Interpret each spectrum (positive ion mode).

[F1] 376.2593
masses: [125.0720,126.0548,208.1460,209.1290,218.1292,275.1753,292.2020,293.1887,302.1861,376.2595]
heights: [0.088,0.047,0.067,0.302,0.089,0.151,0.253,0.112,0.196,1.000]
ann: ["C6H9N2O+","C6H8NO2+","C13H20O2+•","C11H17N2O2+","C12H16N3O+","C16H23N2O2+","C16H26N3O2+ loss of C5H8O","C19H23N3+•","C17H24N3O2+ loss of C4H10O","C21H34N3O3+ precursor"]
-> [M+H]+ of C21H33N3O3, probably CC(C)(C)C(=O)Nc1cc(NC(=O)C(C)(C)C)cc(NC(=O)C(C)(C)C)c1. Class: Benzene and substituted derivatives. Elutes at 8.7 min.
Possible structures for C21H33N3O3 [M+H]+ (probability): 0.70 CC(C)(C)C(=O)Nc1cc(NC(=O)C(C)(C)C)cc(NC(=O)C(C)(C)C)c1; 0.30 not listed

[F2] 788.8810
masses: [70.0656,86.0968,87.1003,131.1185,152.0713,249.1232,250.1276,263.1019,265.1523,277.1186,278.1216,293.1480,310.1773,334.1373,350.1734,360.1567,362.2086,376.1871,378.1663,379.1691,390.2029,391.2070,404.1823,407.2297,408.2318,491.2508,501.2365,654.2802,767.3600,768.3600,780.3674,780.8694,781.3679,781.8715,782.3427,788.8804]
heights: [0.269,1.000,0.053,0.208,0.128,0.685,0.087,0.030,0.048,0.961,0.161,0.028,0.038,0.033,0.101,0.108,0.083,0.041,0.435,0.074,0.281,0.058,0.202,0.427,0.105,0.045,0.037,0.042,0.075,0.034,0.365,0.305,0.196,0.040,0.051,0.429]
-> Fragments with one fitting formula: 152.0713 C8H10NO2+, 131.1185 C6H15N2O+, 86.0968 C5H12N+, 70.0656 C4H8N+. Commonly read as 86.0968 (leucine or isoleucine immonium), 70.0656 (proline immonium), though other structures fit. Elutes at 8.5 min.

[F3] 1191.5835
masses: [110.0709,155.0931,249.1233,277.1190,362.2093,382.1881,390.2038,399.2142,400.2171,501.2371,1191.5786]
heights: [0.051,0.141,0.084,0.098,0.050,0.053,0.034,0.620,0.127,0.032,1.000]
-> Fragments with one fitting formula: 155.0931 C6H11N4O+, 110.0709 C5H8N3+. Elutes at 7.9 min.

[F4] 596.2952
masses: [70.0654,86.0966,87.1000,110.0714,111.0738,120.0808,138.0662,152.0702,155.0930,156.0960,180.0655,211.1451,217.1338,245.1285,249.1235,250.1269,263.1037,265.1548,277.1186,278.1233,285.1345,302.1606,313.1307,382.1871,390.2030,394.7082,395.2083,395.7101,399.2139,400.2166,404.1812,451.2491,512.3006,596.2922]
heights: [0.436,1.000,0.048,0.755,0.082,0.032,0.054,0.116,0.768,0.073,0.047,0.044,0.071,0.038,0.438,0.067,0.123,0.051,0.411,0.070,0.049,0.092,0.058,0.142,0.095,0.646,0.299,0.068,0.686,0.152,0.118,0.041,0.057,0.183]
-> Fragments with one fitting formula: 155.0930 C6H11N4O+, 138.0662 C6H8N3O+, 110.0714 C5H8N3+, 86.0966 C5H12N+, 70.0654 C4H8N+. Commonly read as 110.0714 (histidine immonium), 86.0966 (leucine or isoleucine immonium), 70.0654 (proline immonium), though other structures fit. Elutes at 7.9 min.

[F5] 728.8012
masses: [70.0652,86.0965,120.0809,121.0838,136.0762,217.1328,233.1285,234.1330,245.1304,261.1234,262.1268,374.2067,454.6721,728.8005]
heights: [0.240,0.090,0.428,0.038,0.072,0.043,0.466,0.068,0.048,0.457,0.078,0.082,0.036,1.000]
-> Fragments with one fitting formula: 136.0762 C8H10NO+, 120.0809 C8H10N+, 86.0965 C5H12N+, 70.0652 C4H8N+. Commonly read as 136.0762 (tyrosine immonium), 120.0809 (phenylalanine immonium), 86.0965 (leucine or isoleucine immonium), though other structures fit. Elutes at 7.6 min.

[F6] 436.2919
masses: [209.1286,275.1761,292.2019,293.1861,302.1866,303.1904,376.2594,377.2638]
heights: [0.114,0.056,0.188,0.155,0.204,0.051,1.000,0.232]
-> No annotation. Elutes at 10.4 min.

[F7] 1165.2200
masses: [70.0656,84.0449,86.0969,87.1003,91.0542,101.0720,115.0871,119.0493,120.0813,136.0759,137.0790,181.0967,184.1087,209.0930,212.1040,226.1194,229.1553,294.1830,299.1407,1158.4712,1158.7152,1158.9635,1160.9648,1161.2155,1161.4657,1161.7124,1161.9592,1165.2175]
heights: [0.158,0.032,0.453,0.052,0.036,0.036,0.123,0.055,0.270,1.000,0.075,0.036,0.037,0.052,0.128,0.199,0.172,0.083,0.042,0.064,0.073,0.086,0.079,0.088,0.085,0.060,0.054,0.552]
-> Fragments with one fitting formula: 136.0759 C8H10NO+, 120.0813 C8H10N+, 115.0871 C5H11N2O+, 86.0969 C5H12N+, 70.0656 C4H8N+. Commonly read as 136.0759 (tyrosine immonium), 120.0813 (phenylalanine immonium), 86.0969 (leucine or isoleucine immonium), though other structures fit. Elutes at 8.2 min.

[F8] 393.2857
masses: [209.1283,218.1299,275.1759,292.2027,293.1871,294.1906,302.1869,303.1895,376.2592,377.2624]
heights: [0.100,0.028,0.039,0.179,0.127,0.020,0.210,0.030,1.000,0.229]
ann: ["C11H17N2O2+",null,null,"C16H26N3O2+","C16H25N2O3+",null,"C19H26O3+•",null,"C21H34N3O3+ loss of NH3",null]
-> [M+NH4]+ of C21H33N3O3; best candidate, uncertain: CC(C)(C)C(=O)Nc1cc(NC(=O)C(C)(C)C)cc(NC(=O)C(C)(C)C)c1. Class: Benzene and substituted derivatives. Elutes at 10.4 min.
Possible structures for C21H33N3O3 [M+NH4]+ (probability): 0.67 CC(C)(C)C(=O)Nc1cc(NC(=O)C(C)(C)C)cc(NC(=O)C(C)(C)C)c1; 0.05 N-[3,5-bis(2-methylbutanoylamino)phenyl]-2-methylbutanamide, CCC(C)C(=O)Nc1cc(NC(=O)C(C)CC)cc(NC(=O)C(C)CC)c1; 0.28 not listed

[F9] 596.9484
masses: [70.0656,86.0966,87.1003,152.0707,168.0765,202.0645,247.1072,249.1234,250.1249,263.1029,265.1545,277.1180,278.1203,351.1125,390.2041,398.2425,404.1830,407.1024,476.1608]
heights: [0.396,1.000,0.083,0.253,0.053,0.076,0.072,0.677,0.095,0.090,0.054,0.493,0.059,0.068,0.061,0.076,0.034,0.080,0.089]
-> Fragments with one fitting formula: 168.0765 C7H10N3O2+, 86.0966 C5H12N+, 70.0656 C4H8N+. Commonly read as 86.0966 (leucine or isoleucine immonium), 70.0656 (proline immonium), though other structures fit. Elutes at 8.6 min.

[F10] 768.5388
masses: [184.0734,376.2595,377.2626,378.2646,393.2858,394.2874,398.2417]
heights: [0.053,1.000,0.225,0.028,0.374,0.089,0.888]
ann: [null,"C21H34N3O3+",null,null,"C21H37N4O3+",null,"C18H32N5O5+"]
-> Best ion formula, uncertain: C42H70N7O6+. This ion alone may not settle the call. Elutes at 10.3 min.

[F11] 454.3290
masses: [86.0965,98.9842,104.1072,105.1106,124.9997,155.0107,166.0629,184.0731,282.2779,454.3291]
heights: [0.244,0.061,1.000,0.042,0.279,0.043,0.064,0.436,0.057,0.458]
ann: ["C5H12N+","H4O4P+","C5H14NO+",null,"C2H6O4P+","C3H8O5P+","C5H13NO3P+",null,null,"C22H49NO6P+ precursor"]
-> Likely the lipid LPC O-14:0 (C22H48NO6P, [M+H]+). Elutes at 11.9 min.

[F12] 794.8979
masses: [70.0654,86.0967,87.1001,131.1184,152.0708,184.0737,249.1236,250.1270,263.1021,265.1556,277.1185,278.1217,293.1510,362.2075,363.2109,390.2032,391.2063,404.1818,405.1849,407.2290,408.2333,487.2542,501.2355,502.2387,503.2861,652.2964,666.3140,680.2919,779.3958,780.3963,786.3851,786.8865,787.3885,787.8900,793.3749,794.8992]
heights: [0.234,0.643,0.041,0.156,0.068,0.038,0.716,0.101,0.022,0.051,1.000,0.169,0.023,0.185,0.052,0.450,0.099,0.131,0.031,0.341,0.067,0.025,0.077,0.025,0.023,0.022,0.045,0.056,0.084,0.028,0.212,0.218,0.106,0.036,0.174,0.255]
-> Fragments with one fitting formula: 152.0708 C8H10NO2+, 131.1184 C6H15N2O+, 86.0967 C5H12N+, 70.0654 C4H8N+. Commonly read as 70.0654 (proline immonium), though other structures fit. Elutes at 9.4 min.

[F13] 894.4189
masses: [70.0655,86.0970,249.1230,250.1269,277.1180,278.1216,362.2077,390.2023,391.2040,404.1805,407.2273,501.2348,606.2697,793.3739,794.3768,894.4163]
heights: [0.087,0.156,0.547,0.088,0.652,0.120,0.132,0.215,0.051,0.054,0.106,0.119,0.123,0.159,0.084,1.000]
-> Fragments with one fitting formula: 86.0970 C5H12N+, 70.0655 C4H8N+. Commonly read as 86.0970 (leucine or isoleucine immonium), though other structures fit. Elutes at 8.6 min.

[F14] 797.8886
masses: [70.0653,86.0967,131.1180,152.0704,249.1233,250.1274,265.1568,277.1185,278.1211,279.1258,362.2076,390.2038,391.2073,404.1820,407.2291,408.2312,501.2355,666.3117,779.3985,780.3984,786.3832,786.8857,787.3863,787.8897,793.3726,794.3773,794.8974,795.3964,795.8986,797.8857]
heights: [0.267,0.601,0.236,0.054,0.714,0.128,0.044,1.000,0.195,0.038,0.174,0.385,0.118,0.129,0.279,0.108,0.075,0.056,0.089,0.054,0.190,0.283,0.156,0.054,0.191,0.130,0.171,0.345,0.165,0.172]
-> Fragments with one fitting formula: 86.0967 C5H12N+, 70.0653 C4H8N+. Commonly read as 86.0967 (leucine or isoleucine immonium), 70.0653 (proline immonium), though other structures fit. Elutes at 9.6 min.

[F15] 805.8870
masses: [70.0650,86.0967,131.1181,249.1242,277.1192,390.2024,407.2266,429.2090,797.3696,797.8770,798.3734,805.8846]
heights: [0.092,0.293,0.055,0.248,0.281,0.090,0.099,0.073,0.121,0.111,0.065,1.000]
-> Fragments with one fitting formula: 131.1181 C6H15N2O+, 86.0967 C5H12N+, 70.0650 C4H8N+. Commonly read as 86.0967 (leucine or isoleucine immonium), 70.0650 (proline immonium), though other structures fit. Elutes at 9.4 min.

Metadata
Organism: Orbicella faveolata
Mass spectrometer: impact II
Study design: Extracts of the stony coral Orbicella faveolata collected in the field at several reef sites and seasons, comparing corals healthy or affected by stony coral tissue loss disease (SCTLD). Some diseased corals were treated with amoxicillin, epoxy or both. The study explores metabolome differences linked to disease state and treatment.
Preparation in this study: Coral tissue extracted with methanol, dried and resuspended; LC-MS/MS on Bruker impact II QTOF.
Run details: health: healthy (SCTLD absent); material: coral tissue extract; setting: Sand; time: Winter
Study: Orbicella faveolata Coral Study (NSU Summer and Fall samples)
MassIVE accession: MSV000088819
